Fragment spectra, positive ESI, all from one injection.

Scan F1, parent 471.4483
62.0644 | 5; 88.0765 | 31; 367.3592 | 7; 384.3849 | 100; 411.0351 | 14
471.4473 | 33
Ranked ion formulas (unconfirmed): C28H59N2O3+ (score 0.52, explains 61%). If right, neutral C28H58N2O3, [M+H]+. Assuming C28H59N2O3+: main product ions: 384.3849 C24H50NO2+, 367.3592 C24H47O2+, 88.0765 C4H10NO+. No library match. RT 316 s.

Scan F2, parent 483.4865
83.0872 | 9; 100.1123 | 100 (C6H14N+); 133.0877 | 4; 195.0307 | 4; 384.3812 | 77 (C24H50NO2+ loss of C6H13N)
483.4887 | 88 (C30H63N2O2+ (precursor))
Ion formula probably C30H63N2O2+. RT 316 s.

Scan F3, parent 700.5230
184.0768 | 18 (C12H10NO+); 195.0471 | 4; 280.2625 | 100 (C18H34NO+); 282.2775 | 29 (C18H36NO+); 641.4642 | 14
682.5165 | 5 (C39H73NO6P+ loss of H2O); 698.2971 | 6
Ion formula probably C39H75NO7P+. RT 317 s.

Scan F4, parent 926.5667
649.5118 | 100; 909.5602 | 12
Likely formula C49H81O13P ([M+NH4]+, ion C49H85NO13P+). RT 317 s.

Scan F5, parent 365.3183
95.0854 | 2 (C7H11+); 123.1195 | 2; 129.0670 | 1; 141.0733 | 2; 142.0763 | 2
143.0851 | 1 (C11H11+); 157.1005 | 19 (C12H13+); 159.1184 | 11; 183.1213 | 1; 193.1970 | 2
197.1403 | 2; 211.1488 | 2 (C16H19+); 225.1678 | 1; 365.3192 | 100 (C27H41+ (precursor))
Ion formula probably C27H41+. This scan alone may not settle the call. RT 318 s.

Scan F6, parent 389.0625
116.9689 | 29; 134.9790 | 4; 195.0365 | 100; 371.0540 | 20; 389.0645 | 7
Possibly a dimer of the ion at 195.0365. Mass differences fit H2O to 371.0540. Ranked ion formulas (unconfirmed): C19H13F3N2O2P+ (score 0.50, explains 96%). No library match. RT 318 s.

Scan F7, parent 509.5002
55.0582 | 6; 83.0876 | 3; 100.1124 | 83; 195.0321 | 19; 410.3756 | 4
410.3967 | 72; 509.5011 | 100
Small ions: 100.1124 C6H14N+. Ranked ion formulas (unconfirmed): C32H65N2O2+ (score 0.38, explains 78%). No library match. RT 319 s.

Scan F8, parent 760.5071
184.0736 | 6 (C5H15NO4P+); 575.5007 | 100 (C37H67O4+); 760.5106 | 40 (C40H75NO10P+ (precursor))
Ion formula probably C40H75NO10P+. Likely class: Glycerophospholipids. RT 319 s.

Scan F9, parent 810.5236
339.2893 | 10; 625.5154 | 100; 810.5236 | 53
Ion formula C44H77NO10P+; adduct and structure open. RT 322 s.

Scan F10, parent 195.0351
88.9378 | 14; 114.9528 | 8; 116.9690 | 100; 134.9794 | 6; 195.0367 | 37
Likely inorganic or metal-containing ion. RT 323 s.

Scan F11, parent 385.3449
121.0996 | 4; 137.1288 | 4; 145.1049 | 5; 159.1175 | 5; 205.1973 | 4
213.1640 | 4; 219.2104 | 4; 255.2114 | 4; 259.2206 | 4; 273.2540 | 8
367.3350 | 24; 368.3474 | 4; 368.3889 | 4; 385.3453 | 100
Ion formula C27H45O+; adduct and structure open. RT 323 s.

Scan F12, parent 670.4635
119.0865 | 27 (C9H11+); 519.3661 | 5 (C31H51O6+); 653.4379 | 100 (C40H61O7+ loss of NH3); 670.4648 | 38 (C40H64NO7+ (precursor))
Likely formula C40H60O7 ([M+NH4]+, ion C40H64NO7+). RT 326 s.
Candidates for C40H60O7 [M+NH4]+, with the chance of each: CCCCCCCCCCCCCCCCCC(=O)OCC(O)C1OC(c2ccc(C)cc2)OC2COC(c3ccc(C)cc3)OC21 0.30; CCCCCCCCCCCCCCCCCC(=O)OCC(O)C1OC(c2ccc(C)c(C)c2)OC2COC(c3ccccc3)OC21 (in silico) 0.03; CCCCCCCCCCCCCCCC(=O)OCC(O)C1OC(c2ccc(CC)cc2)OC2COC(c3ccc(CC)cc3)OC21 (in silico) 0.03; not listed 0.64

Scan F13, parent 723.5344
540.4714 | 22; 664.4625 | 33 (C36H68NNaO6P+ loss of C3H9N); 723.5359 | 100 (C39H77N2NaO6P+ (precursor))
A weak lead: SM 34:2;O2, C39H77N2O6P, [M+Na]+. RT 329 s.

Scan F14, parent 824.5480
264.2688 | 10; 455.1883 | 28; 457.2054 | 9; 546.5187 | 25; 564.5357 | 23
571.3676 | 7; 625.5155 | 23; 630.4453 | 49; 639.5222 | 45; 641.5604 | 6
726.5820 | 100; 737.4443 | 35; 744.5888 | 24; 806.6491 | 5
Ion formula probably C42H82NO12S+. RT 330 s.

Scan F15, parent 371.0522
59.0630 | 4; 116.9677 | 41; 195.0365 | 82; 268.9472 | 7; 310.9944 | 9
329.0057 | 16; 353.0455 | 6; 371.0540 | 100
Likely metal adduct ion. RT 333 s.

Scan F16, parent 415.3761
57.0728 | 6; 81.0714 | 6; 85.1019 | 4 (C6H13+); 95.0860 | 6 (C7H11+); 97.1034 | 6
305.3230 | 10; 323.3307 | 20 (C22H43O+ loss of C3H8O3); 397.3658 | 100 (C25H49O3+ loss of H2O); 415.3759 | 23 (C25H51O4+ (precursor))
A weak lead: MG 22:0, C25H50O4, [M+H]+. RT 336 s.

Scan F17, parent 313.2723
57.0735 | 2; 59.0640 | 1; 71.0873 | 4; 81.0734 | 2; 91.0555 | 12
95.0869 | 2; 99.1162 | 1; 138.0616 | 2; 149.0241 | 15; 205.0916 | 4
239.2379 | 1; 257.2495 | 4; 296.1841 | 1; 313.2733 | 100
Small ions: 99.1162 C7H15+, 91.0555 C7H7+. Often a marker: 91.0555 (benzyl or tropylium); isomers are possible. No confident formula. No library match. RT 338 s.

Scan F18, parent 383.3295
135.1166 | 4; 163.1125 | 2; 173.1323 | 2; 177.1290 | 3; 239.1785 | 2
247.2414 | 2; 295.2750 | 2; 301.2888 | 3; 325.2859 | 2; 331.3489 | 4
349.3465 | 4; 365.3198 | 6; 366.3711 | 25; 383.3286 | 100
Ion formula probably C27H43O+. RT 338 s.

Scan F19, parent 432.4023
323.3296 | 17 (C22H43O+); 341.3396 | 6 (C22H45O2+ loss of C3H9NO2); 344.2941 | 6; 397.3663 | 100 (C25H49O3+ loss of H2O + NH3); 415.3756 | 62 (C25H51O4+ loss of NH3)
432.3960 | 31
A weak lead: MG 22:0, C25H50O4, [M+NH4]+. RT 338 s.

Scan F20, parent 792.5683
184.0717 | 10; 337.2745 | 7 (C21H37O3+); 339.2881 | 100 (C21H39O3+); 341.3027 | 9 (C21H41O3+); 603.5343 | 13 (C39H71O4+)
607.5616 | 12; 649.5130 | 29; 705.5237 | 17; 734.5676 | 12 (C40H81NO8P+ loss of C2H2O2); 757.5207 | 9
757.5526 | 6; 774.5326 | 7; 775.5414 | 32; 792.5739 | 88 (C42H83NO10P+ (precursor))
Likely formula C42H79O10P ([M+NH4]+, ion C42H83NO10P+). Likely class: Glycerophospholipids. This scan alone may not settle the call. RT 340 s.

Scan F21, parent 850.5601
328.3180 | 9; 551.4925 | 9; 572.5269 | 9; 572.5500 | 11; 577.5226 | 11 (C37H69O4+)
590.5457 | 43; 605.5485 | 30 (C39H73O4+); 608.5547 | 9; 665.5424 | 17 (C37H77O7S+); 752.5962 | 100
763.4460 | 12; 770.6193 | 27 (C44H84NO9+ loss of SO3); 833.5468 | 21 (C44H81O12S+ loss of NH3); 850.5580 | 48
Ion formula probably C44H84NO12S+. This scan alone may not settle the call. RT 340 s.

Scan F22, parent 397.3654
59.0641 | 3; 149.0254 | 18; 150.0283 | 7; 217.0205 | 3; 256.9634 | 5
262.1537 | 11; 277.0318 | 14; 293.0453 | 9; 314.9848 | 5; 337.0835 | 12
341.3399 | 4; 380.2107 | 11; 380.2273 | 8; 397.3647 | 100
Ion formula probably C25H49O3+. Another ion of the same compound would help confirm this. RT 341 s.

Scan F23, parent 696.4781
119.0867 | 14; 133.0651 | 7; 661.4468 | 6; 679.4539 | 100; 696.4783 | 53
Mass differences fit NH3 to 679.4539. Small ions: 119.0867 C9H11+. No confident formula. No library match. RT 341 s.

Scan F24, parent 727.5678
124.9989 | 3; 146.9837 | 2 (C4H4O4P+); 184.0733 | 43 (C5H15NO4P+); 544.4416 | 11; 668.4338 | 11
720.5240 | 3; 727.5685 | 100 (C41H80N2O6P+ (precursor))
Likely formula C41H79N2O6P ([M+H]+, ion C41H80N2O6P+). RT 342 s.

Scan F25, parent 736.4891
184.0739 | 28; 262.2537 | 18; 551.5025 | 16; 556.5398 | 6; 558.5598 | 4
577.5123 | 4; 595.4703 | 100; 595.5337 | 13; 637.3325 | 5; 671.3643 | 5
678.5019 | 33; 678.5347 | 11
Ion formula C41H71NO8P+; adduct and structure open. RT 342 s.

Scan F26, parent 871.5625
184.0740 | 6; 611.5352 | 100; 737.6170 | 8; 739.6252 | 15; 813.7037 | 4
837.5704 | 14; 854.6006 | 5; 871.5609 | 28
Ion formula probably C47H84O12P+. Another ion of the same compound would help confirm this. RT 343 s.

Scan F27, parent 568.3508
327.0775 | 7 (C18H16O4P+); 383.1383 | 15 (C22H24O4P+); 439.2022 | 54 (C26H32O4P+); 495.2655 | 37 (C30H40O4P+ loss of C4H11N); 551.3246 | 100 (C34H48O4P+ loss of NH3)
568.3497 | 10 (C34H51NO4P+ (precursor))
Likely formula C34H47O4P ([M+NH4]+, ion C34H51NO4P+). RT 344 s.
Candidates for C34H47O4P [M+NH4]+, with the chance of each: bis(2,4-ditert-butylphenyl) phenyl phosphate, CC(C)(C)c1ccc(OP(=O)(Oc2ccccc2)Oc2ccc(C(C)(C)C)cc2C(C)(C)C)c(C(C)(C)C)c1 0.22; CC(C)(C)c1ccc(OP(=O)(Oc2ccc(C(C)(C)C)cc2)Oc2ccc(C(C)(C)C)cc2C(C)(C)C)cc1 (in silico) 0.12; not listed 0.66

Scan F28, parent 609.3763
59.0636 | 15; 104.1078 | 22 (C5H14NO+); 105.1106 | 5; 124.9995 | 5; 184.0735 | 97 (C5H15NO4P+)
185.0745 | 21; 195.0357 | 4; 426.4000 | 5; 591.4565 | 62; 607.5109 | 8
609.3784 | 100 (C36H54N2O4P+ (precursor))
Ion formula probably C36H54N2O4P+. Another ion of the same compound would help confirm this. RT 344 s.

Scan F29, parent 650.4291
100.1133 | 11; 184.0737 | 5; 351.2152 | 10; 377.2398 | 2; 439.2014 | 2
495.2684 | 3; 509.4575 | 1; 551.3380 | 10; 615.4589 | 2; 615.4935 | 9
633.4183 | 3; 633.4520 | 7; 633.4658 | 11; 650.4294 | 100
Small ions: 100.1133 C6H14N+. No confident formula. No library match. RT 344 s.

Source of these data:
Species: Mus musculus
Study design: Male mice of three strains (BKS, BL6, BTBR) with wild-type or db/+ or ob/+ genotypes were fed a control diet or a 54% lard high-fat diet for about 32 weeks. Lipidomics of sciatic nerve was used to find lipid changes linked to diet-induced peripheral neuropathy.
Treatment: control diet
Material: sciatic nerve
Genotype: wild type
Method: QTOF positive mode
Time: 36 weeks of age
Strain: BKS (C57BLKS/J)
Title: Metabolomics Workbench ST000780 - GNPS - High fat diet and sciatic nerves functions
